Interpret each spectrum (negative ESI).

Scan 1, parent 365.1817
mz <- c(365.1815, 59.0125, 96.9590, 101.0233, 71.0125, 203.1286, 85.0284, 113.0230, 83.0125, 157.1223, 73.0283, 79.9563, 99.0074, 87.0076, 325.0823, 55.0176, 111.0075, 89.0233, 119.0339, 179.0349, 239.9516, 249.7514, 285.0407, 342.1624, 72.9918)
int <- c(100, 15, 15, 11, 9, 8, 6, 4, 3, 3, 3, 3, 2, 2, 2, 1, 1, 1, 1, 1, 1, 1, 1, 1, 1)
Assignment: Likely formula C16H30O9 ([M-H]-, ion C16H29O9-). CE 27.5.

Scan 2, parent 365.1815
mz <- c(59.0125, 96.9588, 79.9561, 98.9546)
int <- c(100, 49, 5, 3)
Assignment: Ion formula probably C16H29O9-. CE 27.5.

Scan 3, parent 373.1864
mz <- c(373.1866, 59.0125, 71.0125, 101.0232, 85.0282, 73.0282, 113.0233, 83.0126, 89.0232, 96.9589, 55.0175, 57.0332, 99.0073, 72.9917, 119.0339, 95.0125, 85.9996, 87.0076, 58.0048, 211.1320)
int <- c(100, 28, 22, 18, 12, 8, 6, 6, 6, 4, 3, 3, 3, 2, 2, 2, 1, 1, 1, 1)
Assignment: Ion formula probably C18H29O8-. This spectrum alone may not be enough to confirm it. CE 27.5.

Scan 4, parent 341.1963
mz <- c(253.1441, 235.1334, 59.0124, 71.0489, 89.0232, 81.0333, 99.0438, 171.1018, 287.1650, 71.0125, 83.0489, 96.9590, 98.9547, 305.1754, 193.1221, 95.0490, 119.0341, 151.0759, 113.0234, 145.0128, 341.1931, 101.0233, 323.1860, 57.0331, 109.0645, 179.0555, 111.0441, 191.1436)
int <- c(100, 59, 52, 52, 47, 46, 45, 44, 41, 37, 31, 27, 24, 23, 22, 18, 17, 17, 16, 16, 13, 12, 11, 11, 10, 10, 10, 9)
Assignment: Mass differences fit H2O to 323.1860, 2 H2O to 305.1754, 3 H2O to 287.1650. CE 27.5.

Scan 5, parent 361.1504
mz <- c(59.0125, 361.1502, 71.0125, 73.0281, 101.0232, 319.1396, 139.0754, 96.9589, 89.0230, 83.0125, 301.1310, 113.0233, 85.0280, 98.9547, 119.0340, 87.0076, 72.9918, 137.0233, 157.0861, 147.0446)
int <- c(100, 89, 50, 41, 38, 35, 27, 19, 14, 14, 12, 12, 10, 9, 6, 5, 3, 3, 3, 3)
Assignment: Mass differences fit C2H2O to 319.1396, C2H4O2 to 301.1310. CE 27.5.

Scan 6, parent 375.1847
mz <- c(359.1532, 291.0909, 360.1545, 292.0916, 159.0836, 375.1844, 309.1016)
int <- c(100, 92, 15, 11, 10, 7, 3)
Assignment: Tentative formulas, best first: C20H28N2O3P- (score 0.14, explains 53%). CE 27.5.

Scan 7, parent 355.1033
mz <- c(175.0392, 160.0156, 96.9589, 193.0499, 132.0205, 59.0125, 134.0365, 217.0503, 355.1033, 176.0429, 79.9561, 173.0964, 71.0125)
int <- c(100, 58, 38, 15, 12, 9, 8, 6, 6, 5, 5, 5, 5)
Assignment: Ion formula probably C16H19O9-. This spectrum alone may not be enough to confirm it. CE 27.5.

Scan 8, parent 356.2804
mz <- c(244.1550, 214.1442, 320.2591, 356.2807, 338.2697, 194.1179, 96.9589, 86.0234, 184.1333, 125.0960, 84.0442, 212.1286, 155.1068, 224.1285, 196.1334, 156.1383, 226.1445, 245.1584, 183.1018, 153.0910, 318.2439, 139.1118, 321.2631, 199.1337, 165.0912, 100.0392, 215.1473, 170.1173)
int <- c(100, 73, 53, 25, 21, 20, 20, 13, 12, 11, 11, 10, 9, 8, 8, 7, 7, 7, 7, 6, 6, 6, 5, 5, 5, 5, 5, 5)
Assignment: Ion formula probably C20H38NO4-. CE 27.5.

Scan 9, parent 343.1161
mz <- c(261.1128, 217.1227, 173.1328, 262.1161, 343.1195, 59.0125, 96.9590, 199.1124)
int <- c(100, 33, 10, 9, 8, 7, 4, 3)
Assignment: Ion formula probably C19H19O6-. CE 27.5.

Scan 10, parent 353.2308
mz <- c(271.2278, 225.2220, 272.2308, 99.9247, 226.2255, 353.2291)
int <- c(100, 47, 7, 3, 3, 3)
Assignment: Unknown. CE 27.5.

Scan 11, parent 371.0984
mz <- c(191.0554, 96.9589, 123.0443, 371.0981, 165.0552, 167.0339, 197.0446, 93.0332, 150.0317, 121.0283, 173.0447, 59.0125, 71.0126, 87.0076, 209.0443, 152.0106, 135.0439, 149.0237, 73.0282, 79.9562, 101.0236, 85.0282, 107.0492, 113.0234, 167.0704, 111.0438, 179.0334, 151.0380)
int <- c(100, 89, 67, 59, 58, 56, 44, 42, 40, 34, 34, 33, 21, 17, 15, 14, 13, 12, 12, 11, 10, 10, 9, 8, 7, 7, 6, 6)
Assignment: Ion formula C16H19O10-; adduct and structure open. CE 27.5.

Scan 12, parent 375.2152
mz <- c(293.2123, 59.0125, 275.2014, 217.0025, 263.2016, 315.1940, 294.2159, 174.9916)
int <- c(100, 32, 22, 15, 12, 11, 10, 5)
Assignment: Mass differences fit C2H4O2 to 315.1940. CE 27.5.

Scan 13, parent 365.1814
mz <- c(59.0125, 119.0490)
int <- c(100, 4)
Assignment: Ion formula probably C16H29O9-. CE 27.5.

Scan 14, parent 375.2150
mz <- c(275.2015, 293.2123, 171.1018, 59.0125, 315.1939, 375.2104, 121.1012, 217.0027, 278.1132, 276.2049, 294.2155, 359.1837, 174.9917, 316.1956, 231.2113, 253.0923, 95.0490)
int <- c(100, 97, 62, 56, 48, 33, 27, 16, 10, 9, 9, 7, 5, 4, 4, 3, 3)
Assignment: Mass differences fit C2H4O2 to 315.1939. CE 27.5.

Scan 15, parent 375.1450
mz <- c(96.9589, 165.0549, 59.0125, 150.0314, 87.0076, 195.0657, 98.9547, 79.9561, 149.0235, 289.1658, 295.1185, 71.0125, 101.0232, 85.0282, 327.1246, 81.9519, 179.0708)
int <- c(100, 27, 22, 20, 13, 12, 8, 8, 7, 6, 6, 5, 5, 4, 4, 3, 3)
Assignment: Ion formula probably C20H23O7-. CE 27.5.

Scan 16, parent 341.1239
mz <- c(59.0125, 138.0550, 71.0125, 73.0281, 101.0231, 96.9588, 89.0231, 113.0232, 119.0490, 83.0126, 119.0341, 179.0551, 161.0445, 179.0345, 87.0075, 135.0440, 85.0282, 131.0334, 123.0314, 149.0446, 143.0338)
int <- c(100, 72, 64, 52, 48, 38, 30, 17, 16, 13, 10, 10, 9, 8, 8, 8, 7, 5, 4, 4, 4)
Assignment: Ion formula probably C16H21O8-. This spectrum alone may not be enough to confirm it. CE 27.5.

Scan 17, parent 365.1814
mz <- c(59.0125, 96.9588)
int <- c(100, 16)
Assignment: Ion formula probably C16H29O9-. CE 27.5.

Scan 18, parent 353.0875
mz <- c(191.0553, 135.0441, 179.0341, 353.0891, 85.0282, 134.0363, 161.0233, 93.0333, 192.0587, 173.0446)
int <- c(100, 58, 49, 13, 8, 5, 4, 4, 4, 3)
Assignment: Ion formula probably C16H17O9-. This spectrum alone may not be enough to confirm it. CE 27.5.

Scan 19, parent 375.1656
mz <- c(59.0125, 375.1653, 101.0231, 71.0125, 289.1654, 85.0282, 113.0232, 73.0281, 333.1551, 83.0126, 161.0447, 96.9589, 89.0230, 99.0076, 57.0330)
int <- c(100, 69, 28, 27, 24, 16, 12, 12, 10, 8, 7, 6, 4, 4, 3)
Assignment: Mass differences fit C2H2O to 333.1551, C3H2O3 to 289.1654. CE 27.5.

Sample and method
Study organism: Taraxacum mongolicum
Acquired on: Q Exactive
Dataset: Reference metabolome of Taraxacum mongolicum, several tissues, redundant spectra removed
